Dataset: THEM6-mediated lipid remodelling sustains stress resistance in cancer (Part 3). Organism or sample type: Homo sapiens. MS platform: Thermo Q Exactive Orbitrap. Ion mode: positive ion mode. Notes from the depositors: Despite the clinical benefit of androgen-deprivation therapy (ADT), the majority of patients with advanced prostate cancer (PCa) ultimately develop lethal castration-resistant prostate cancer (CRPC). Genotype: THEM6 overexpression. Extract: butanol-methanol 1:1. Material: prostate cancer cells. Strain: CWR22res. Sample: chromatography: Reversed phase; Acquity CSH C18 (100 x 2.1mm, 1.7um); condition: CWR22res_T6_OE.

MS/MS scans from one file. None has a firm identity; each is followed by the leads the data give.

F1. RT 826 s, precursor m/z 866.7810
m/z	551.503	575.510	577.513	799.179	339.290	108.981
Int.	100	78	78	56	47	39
ion	C35H67O4+	-	-	-	C24H37N+•	-
Assignment: Ion formula probably C53H104NO7+. (p = 0.71)

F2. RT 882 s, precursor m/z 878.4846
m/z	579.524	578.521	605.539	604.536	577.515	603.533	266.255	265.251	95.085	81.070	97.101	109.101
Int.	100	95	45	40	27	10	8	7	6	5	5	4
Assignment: Unknown.

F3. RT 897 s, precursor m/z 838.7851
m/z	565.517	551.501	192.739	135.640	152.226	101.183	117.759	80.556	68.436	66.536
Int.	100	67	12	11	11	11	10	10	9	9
ion	C36H69O4+	C35H67O4+	-	-	-	-	-	-	-	-
Assignment: Ion formula probably C52H104NO6+.
